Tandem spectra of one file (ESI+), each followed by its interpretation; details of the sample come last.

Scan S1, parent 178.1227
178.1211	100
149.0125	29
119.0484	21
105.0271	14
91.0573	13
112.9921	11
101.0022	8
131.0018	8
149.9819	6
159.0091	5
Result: Tentative composition C11H16NO+. A better scan would help confirm this. Retention 177 s.

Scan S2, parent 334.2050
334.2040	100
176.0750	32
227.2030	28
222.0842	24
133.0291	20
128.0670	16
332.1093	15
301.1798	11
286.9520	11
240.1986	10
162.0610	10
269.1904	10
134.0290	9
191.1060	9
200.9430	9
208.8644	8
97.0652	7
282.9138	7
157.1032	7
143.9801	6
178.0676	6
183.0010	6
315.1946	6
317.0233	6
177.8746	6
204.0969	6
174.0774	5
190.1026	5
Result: The ion is C16H32NO4S+. A better scan would help confirm this. Retention 174 s.

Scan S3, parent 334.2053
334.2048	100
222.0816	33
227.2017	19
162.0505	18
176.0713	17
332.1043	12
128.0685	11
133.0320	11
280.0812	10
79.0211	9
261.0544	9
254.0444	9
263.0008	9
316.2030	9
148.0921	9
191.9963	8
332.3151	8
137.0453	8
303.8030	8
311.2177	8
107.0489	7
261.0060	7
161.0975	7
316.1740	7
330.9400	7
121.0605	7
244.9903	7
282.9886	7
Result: Tentative composition C16H32NO4S+. A better scan would help confirm this. Retention 175 s.

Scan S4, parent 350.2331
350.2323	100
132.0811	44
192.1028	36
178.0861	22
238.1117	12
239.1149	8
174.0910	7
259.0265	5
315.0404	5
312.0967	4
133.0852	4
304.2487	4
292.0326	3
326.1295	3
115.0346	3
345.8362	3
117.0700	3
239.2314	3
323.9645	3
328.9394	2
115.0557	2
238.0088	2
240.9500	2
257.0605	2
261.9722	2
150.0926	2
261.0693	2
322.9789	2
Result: C20H32NO4+; most likely C20H31NO4 as [M+H]+. No structure assigned. (p = 0.81). Retention 183 s.
Possible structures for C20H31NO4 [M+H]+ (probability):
  CC(C)(C)OC(=O)CCNC(Cc1ccccc1)C(=O)OC(C)(C)C: 22%
  other: 78%
Peaks:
  350.2323 precursor
  239.1149 C12H17NO4+•
  178.0861 C10H12NO2+
  174.0910 C11H12NO+
  132.0811 C9H10N+
  117.0700 C9H9+

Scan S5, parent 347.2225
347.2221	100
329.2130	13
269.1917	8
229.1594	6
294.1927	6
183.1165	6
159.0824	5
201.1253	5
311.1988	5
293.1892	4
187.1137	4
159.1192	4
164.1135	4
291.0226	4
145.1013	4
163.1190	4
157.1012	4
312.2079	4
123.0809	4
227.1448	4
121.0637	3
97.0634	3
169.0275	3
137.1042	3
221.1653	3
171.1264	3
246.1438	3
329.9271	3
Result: The ion is C21H31O4+. Retention 171 s.

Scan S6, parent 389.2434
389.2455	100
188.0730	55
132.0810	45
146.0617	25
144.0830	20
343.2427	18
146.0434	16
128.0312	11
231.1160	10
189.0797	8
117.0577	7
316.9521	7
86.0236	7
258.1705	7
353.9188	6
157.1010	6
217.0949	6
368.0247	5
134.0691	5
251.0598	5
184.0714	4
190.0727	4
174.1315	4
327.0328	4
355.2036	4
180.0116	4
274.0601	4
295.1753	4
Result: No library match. No formula scored well. Low-mass fragments fit 157.1010 C12H13+, 132.0810 C9H10N+, 86.0236 C3H4NO2+. Retention 185 s.

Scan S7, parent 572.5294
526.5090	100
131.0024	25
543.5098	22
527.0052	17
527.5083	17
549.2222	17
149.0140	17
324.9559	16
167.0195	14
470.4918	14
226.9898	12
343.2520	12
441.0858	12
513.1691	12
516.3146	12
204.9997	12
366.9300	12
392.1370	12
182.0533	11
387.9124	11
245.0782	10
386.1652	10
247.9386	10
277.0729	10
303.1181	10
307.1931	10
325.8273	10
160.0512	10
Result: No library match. No formula scored well. Precursor loses CH3NO to 527.5083. Retention 174 s.

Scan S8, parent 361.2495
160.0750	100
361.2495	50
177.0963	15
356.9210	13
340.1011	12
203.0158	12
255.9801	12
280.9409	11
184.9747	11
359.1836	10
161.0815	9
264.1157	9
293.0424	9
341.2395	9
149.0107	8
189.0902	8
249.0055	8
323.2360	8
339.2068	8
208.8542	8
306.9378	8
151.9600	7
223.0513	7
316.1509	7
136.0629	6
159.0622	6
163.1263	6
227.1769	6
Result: Tentative composition C21H33N2O3+. (p = 0.53). Retention 175 s.
Peaks:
  361.2495 precursor
  189.0902 C12H13O2+
  160.0750 C10H10NO+

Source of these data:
Organism: Mus musculus
MS platform: Bruker impact HD (Q-TOF)
Run details: time: embryonic day 15.5
Title: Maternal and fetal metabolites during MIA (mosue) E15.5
